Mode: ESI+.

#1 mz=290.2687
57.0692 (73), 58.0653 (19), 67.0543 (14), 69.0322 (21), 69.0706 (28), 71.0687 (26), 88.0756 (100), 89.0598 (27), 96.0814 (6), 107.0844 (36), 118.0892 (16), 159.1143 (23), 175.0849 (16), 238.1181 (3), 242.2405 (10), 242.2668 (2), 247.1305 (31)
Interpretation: Ion formula C16H36NO3+; adduct and structure open. tR 369 s.
Candidates for C16H32O3 [M+NH4]+, with the chance of each: 16-hydroxypalmitic acid, O=C(O)CCCCCCCCCCCCCCCO: 30%; hydroxyhexadecanoate, CCCCCCCCCCCCCCC(O)C(=O)O: 4%; not listed: 66%
Annotated peaks: 57.0692 = C4H9+; 58.0653 = C3H8N+; 67.0543 = C5H7+; 69.0706 = C5H9+; 88.0756 = C4H10NO+; 96.0814 = C6H10N+

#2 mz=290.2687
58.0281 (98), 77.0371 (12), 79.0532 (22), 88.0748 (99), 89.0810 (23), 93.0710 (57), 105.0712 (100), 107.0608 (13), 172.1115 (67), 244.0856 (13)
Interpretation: Ion formula probably C16H36NO3+. tR 369 s.

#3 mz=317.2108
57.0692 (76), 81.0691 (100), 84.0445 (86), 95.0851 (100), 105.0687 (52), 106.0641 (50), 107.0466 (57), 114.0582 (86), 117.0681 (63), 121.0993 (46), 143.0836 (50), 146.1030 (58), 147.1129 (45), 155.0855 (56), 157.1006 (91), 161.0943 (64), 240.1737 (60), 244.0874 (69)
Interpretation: Ion formula C20H29O3+; adduct and structure open. Much of the strong signal is not assigned to this ion. tR 369 s.

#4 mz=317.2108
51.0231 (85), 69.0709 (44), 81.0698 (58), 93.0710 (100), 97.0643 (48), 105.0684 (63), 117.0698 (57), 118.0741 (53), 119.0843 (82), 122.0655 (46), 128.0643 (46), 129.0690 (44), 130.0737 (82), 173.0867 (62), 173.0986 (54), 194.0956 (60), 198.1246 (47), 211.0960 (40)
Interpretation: Ion formula C20H29O3+; adduct and structure open. tR 369 s.

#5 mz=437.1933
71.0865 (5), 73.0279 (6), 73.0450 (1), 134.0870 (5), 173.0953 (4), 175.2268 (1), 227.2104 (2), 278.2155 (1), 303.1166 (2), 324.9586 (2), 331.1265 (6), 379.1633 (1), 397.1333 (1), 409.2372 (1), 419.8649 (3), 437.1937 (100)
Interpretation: Ion formula probably C24H30NaO6+. This scan alone may not settle the call. tR 370 s.

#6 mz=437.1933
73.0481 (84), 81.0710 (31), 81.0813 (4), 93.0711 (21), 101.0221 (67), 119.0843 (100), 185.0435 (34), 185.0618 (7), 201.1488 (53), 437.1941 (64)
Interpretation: Ion formula probably C24H30NaO6+. This scan alone may not settle the call. tR 370 s.

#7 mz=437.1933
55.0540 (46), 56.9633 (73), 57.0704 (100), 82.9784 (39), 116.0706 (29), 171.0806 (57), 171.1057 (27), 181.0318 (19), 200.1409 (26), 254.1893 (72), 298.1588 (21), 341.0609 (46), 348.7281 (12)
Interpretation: Ion formula probably C24H30NaO6+. This scan alone may not settle the call. tR 370 s.

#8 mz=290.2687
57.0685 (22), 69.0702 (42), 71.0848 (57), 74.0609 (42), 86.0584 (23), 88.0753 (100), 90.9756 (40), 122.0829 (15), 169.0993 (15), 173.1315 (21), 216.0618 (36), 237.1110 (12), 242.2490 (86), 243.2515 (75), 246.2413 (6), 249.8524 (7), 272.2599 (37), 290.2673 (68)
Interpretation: C16H36NO3+; most likely C16H35NO3 as [M+H]+. No structure assigned. tR 370 s.
Annotated peaks: 69.0702 = C5H9+; 71.0848 = C5H11+; 74.0609 = C3H8NO+; 88.0753 = C4H10NO+; 242.2490 = C15H32NO+; 246.2413 = C14H32NO2+; 290.2673 = C16H36NO3+ precursor

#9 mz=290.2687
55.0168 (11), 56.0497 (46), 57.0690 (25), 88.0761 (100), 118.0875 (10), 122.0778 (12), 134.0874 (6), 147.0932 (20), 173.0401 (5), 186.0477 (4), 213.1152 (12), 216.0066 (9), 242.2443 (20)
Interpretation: Ion formula probably C16H36NO3+. This scan alone may not settle the call. tR 370 s.
Candidates for C16H32O3 [M+NH4]+, with the chance of each: 16-hydroxypalmitic acid, O=C(O)CCCCCCCCCCCCCCCO: 24%; hydroxyhexadecanoate, CCCCCCCCCCCCCCC(O)C(=O)O: 3%; not listed: 73%
Annotated peaks: 55.0168 = C3H3O+; 56.0497 = C3H6N+; 57.0690 = C4H9+; 88.0761 = C4H10NO+

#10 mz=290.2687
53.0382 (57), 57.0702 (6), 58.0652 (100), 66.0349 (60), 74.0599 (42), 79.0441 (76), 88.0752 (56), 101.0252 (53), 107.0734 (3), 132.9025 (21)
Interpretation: Ion formula probably C16H36NO3+. tR 370 s.
Candidates for C16H32O3 [M+NH4]+, with the chance of each: 16-hydroxypalmitic acid, O=C(O)CCCCCCCCCCCCCCCO: 30%; not listed: 70%
Annotated peaks: 53.0382 = C4H5+; 57.0702 = C4H9+; 58.0652 = C3H8N+; 74.0599 = C3H8NO+; 88.0752 = C4H10NO+

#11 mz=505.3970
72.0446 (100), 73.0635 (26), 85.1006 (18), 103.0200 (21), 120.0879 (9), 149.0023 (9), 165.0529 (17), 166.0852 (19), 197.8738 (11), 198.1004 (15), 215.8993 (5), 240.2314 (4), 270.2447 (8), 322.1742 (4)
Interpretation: Low-mass fragments fit 85.1006 C6H13+, 72.0446 C3H6NO+. tR 371 s.

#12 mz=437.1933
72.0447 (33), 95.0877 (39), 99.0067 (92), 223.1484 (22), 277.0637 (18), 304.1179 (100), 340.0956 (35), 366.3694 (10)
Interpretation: Ion formula probably C24H30NaO6+. This scan alone may not settle the call. Much of the strong signal is not assigned to this ion. tR 372 s.

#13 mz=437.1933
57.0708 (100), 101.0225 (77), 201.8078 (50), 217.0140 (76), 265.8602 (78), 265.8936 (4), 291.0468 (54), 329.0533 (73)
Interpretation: Ion formula probably C24H30NaO6+. This scan alone may not settle the call. Much of the strong signal is not assigned to this ion. tR 372 s.

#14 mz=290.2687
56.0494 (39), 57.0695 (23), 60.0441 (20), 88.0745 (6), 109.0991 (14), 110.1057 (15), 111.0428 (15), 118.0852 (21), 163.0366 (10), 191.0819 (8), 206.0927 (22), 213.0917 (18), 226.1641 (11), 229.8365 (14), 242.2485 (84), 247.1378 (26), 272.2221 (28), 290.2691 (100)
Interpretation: C16H36NO3+; most likely C16H35NO3 as [M+H]+. No structure assigned. This scan alone may not settle the call. tR 372 s.
Annotated peaks: 56.0494 = C3H6N+; 57.0695 = C4H9+; 60.0441 = C2H6NO+; 118.0852 = C5H12NO2+; 242.2485 = C15H32NO+; 290.2691 = C16H36NO3+ precursor

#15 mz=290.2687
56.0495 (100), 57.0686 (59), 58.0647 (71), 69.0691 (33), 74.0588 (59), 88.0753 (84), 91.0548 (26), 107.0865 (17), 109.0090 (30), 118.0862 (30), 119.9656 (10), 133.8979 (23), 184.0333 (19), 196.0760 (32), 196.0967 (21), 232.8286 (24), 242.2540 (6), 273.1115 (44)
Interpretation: Ion formula probably C16H36NO3+. tR 372 s.
Candidates for C16H32O3 [M+NH4]+, with the chance of each: 16-hydroxypalmitic acid, O=C(O)CCCCCCCCCCCCCCCO: 28%; not listed: 72%
Annotated peaks: 56.0495 = C3H6N+; 58.0647 = C3H8N+; 69.0691 = C5H9+; 88.0753 = C4H10NO+; 91.0548 = C7H7+; 118.0862 = C5H12NO2+

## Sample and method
Organism: Tunicata
Acquired on: 6545 Q-TOF LC/MS
Study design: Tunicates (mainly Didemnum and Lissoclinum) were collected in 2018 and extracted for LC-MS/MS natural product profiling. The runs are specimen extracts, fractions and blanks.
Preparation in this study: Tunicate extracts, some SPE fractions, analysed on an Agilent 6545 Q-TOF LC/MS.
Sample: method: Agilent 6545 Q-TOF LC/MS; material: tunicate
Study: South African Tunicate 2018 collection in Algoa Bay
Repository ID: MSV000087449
